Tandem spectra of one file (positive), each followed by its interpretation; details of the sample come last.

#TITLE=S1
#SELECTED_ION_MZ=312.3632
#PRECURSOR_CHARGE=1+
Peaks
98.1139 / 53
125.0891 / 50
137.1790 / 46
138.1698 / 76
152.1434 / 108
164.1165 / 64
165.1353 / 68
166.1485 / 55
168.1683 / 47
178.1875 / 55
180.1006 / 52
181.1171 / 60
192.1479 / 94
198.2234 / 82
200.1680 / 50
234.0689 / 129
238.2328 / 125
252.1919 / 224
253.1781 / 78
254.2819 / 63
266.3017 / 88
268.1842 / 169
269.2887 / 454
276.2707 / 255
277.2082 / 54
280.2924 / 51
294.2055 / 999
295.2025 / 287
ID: Ion formula probably C21H46N+. Much of the strong signal is not assigned to this ion. tR 644 s.

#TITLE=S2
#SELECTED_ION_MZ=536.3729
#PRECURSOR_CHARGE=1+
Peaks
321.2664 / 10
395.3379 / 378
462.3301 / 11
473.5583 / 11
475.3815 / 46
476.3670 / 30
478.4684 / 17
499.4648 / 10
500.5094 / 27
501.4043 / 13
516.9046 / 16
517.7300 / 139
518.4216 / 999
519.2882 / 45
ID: Composition C27H55NO7P+; not identified further. A better scan would help confirm this. Much of the strong signal is not assigned to this ion. tR 708 s.

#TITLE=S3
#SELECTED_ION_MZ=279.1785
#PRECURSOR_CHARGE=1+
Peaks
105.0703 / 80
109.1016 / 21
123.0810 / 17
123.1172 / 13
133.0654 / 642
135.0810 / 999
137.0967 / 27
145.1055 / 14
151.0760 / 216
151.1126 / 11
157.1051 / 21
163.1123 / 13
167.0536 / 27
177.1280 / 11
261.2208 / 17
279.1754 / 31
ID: Small ions: 135.0810 C9H11O+, 105.0703 C8H9+. Ranked ion formulas (unconfirmed): C17H27OS+ 0.39. tR 582 s.

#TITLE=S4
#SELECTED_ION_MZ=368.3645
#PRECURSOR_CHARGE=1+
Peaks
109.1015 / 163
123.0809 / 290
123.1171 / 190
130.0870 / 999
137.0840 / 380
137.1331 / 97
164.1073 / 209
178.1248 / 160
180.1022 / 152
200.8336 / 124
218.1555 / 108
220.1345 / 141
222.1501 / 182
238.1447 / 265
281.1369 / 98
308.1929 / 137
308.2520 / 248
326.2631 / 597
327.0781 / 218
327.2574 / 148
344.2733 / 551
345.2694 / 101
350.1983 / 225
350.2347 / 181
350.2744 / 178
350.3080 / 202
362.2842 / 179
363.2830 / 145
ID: Small ions: 137.1331 C10H17+, 130.0870 C6H12NO2+, 123.1171 C9H15+, 123.0809 C8H11O+, 109.1015 C8H13+. tR 690 s.

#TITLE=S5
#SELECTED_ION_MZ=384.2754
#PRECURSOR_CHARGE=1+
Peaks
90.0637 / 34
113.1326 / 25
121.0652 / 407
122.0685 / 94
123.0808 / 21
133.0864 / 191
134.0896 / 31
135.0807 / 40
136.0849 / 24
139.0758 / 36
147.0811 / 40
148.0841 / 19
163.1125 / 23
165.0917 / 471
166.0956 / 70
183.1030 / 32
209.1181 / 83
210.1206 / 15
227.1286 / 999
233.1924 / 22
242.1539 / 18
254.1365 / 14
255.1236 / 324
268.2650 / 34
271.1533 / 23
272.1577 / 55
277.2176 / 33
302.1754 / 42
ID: Likely formula C21H34O5 ([M+NH4]+, ion C21H38NO5+). Estimated probability 0.89. tR 414 s.
Assigned peaks: 121.0652 = C8H9O+ | 147.0811 = C10H11O+ | 165.0917 = C10H13O2+ | 209.1181 = C12H17O3+ | 227.1286 = C12H19O4+ | 255.1236 = C13H19O5+

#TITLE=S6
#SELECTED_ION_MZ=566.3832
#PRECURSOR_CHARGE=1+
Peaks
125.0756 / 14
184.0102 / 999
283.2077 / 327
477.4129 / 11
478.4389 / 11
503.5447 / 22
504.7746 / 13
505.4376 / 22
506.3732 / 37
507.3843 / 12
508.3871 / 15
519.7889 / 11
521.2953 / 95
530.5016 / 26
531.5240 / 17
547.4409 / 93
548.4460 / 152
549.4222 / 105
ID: Ion formula probably C28H57NO8P+. tR 584 s.

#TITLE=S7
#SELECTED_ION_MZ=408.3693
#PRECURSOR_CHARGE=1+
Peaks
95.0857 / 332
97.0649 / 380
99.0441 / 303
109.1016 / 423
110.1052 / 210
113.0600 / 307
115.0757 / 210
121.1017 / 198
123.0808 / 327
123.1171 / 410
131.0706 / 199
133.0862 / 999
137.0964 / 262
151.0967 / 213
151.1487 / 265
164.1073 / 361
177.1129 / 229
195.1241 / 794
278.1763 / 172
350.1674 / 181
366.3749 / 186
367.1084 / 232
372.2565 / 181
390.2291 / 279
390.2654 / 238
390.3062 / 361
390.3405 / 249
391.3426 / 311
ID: Ion formula probably C22H50NO5+. A better scan would help confirm this. Estimated probability 0.66. tR 569 s.
Assigned peaks: 95.0857 = C7H11+ | 97.0649 = C6H9O+ | 99.0441 = C5H7O2+ | 109.1016 = C8H13+ | 113.0600 = C6H9O2+ | 115.0757 = C6H11O2+ | 121.1017 = C9H13+ | 123.0808 = C8H11O+ | 123.1171 = C9H15+ | 131.0706 = C6H11O3+ | 137.0964 = C9H13O+ | 151.0967 = C6H15O4+ | 151.1487 = C11H19+ | 195.1241 = C8H19O5+ | 391.3426 = C22H47O5+ (loss of NH3)
Ranked candidates for C22H46O5 [M+NH4]+: 2-[2-[2-(2-tetradecoxyethoxy)ethoxy]ethoxy]ethanol, CCCCCCCCCCCCCCOCCOCCOCCOCCO: 0.36 | none of these: 0.64

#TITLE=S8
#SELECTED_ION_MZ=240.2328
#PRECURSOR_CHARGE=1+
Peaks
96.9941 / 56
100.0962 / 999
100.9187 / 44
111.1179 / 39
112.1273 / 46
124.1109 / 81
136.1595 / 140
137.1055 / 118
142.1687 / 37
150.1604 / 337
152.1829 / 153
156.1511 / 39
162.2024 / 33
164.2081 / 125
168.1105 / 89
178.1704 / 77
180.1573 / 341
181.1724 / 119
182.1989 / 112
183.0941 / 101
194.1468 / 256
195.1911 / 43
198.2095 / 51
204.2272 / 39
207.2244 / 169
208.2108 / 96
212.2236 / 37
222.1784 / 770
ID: Ion formula probably C15H30NO+. Much of the strong signal is not assigned to this ion. tR 417 s.

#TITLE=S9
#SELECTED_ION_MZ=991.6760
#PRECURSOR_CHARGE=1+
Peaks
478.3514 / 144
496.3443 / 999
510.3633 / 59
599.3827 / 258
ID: Composition C48H101N2O14P2+; not identified further. A better scan would help confirm this. Estimated probability 0.97. tR 463 s.
Assigned peaks: 496.3443 = C31H46NO4+

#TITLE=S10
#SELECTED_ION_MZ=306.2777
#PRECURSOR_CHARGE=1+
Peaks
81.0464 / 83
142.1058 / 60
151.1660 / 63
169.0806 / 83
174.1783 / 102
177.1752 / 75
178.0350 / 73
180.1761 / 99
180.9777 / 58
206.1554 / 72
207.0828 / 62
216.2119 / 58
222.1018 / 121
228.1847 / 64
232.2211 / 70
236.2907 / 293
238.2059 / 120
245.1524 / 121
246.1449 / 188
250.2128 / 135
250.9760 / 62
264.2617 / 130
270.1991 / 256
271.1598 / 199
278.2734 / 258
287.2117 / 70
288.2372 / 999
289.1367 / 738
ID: Composition C18H37NNaO+; not identified further. This ion alone may not settle the call. Much of the strong signal is not assigned to this ion. tR 673 s.

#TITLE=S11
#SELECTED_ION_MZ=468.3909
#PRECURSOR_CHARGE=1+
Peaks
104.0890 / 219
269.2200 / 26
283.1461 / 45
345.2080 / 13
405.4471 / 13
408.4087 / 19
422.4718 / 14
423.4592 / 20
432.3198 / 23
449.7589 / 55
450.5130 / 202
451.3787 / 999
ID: Composition C24H54NO7+; not identified further. A better scan would help confirm this. Much of the strong signal is not assigned to this ion. tR 458 s.

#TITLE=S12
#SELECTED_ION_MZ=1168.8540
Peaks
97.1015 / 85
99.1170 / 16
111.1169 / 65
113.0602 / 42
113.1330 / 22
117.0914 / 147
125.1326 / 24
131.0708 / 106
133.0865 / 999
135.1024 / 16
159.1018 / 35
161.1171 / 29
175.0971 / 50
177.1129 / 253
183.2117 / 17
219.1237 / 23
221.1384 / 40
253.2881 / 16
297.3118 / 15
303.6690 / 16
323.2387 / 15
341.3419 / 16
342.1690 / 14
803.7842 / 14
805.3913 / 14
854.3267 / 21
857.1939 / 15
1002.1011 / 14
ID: Likely formula C58H118O21 ([M+NH4]+, ion C58H122NO21+). Class: Organooxygen compounds. Estimated probability 0.89. tR 647 s.
Assigned peaks: 97.1015 = C7H13+ | 111.1169 = C8H15+ | 113.0602 = C6H9O2+ | 117.0914 = C6H13O2+ | 131.0708 = C6H11O3+ | 133.0865 = C6H13O3+ | 175.0971 = C8H15O4+ | 177.1129 = C8H17O4+ | 221.1384 = C10H21O5+
Ranked candidates for C58H118O21 [M+NH4]+: CCCCCCCCCCCCCCCCCCOCCOCCOCCOCCOCCOCCOCCOCCOCCOCCOCCOCCOCCOCCOCCOCCOCCOCCOCCOCCO: 0.49 | none of these: 0.51

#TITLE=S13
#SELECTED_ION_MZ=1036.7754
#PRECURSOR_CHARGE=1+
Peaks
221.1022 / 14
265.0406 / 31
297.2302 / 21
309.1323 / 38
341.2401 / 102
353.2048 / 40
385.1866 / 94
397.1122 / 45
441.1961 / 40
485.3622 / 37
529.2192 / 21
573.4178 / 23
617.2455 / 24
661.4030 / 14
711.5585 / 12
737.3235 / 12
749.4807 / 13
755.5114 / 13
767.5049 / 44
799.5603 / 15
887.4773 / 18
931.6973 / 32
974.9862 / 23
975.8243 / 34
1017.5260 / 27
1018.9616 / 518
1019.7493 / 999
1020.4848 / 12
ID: Likely formula C52H106O18 ([M+NH4]+, ion C52H110NO18+). A better scan would help confirm this. Estimated probability 0.73. tR 667 s.
Assigned peaks: 385.1866 = C19H29O8+ | 1019.7493 = C52H107O18+ (loss of NH3)
Ranked candidates for C52H106O18 [M+NH4]+: CCCCCCCCCCCCCCCCCCOCCOCCOCCOCCOCCOCCOCCOCCOCCOCCOCCOCCOCCOCCOCCOCCOCCO: 0.35 | none of these: 0.65

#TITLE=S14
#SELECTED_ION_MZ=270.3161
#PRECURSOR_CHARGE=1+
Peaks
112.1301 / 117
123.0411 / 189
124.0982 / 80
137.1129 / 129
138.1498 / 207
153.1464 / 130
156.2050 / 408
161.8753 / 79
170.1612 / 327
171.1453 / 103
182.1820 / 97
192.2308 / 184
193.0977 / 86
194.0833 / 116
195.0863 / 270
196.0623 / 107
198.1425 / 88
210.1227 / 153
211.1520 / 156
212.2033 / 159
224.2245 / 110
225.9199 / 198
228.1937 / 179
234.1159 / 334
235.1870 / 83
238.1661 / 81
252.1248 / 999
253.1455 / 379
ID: Ion formula probably C18H40N+. Much of the strong signal is not assigned to this ion. tR 702 s.

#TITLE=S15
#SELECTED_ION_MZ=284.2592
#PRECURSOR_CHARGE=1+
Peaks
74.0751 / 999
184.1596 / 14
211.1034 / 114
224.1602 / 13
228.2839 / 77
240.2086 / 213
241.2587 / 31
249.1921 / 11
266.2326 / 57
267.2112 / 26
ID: Ion formula probably C17H34NO2+. Much of the strong signal is not assigned to this ion. tR 455 s.

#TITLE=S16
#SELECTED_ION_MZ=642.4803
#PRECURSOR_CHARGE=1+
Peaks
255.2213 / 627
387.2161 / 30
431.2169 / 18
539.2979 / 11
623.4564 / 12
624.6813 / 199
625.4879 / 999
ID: Composition C32H68NO11+; not identified further. A better scan would help confirm this. Much of the strong signal is not assigned to this ion. tR 458 s.

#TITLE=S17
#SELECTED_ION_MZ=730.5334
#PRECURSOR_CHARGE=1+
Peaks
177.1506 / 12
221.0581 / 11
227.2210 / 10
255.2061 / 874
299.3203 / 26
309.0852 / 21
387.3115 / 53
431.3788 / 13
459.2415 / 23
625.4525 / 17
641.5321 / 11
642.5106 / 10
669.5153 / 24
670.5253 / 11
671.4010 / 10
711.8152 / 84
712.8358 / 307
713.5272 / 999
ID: Composition C36H76NO13+; not identified further. A better scan would help confirm this. Much of the strong signal is not assigned to this ion. tR 448 s.

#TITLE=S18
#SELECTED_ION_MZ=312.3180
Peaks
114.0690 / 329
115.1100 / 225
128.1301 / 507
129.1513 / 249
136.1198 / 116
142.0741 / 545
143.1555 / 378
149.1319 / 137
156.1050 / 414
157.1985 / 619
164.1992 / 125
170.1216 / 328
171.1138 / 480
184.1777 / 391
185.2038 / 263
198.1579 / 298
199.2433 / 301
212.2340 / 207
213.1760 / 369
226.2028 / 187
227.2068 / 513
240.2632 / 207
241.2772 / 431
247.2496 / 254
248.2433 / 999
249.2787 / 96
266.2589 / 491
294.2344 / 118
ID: Unassigned. tR 692 s.

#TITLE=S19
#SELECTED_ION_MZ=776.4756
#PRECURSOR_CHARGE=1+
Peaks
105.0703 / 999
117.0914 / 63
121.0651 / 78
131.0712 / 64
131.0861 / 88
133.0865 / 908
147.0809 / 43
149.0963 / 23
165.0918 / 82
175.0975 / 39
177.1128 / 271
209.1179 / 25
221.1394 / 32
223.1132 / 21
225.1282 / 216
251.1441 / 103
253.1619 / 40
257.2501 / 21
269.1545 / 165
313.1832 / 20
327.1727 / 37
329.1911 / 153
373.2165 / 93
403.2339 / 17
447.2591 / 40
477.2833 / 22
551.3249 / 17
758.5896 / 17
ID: Small ions: 133.0865 C6H13O3+, 131.0861 C10H11+, 131.0712 C6H11O3+, 121.0651 C8H9O+, 117.0914 C6H13O2+, 105.0703 C8H9+. Possible markers: 133.0865 (polyethylene glycol unit). tR 412 s.

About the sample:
Organism or sample type: Homo sapiens
MS platform: LTQ Orbitrap Velos
Treatment: mock infection
Material: cells
Strain: HEK293T-ACE2
Time: 24 h
Project: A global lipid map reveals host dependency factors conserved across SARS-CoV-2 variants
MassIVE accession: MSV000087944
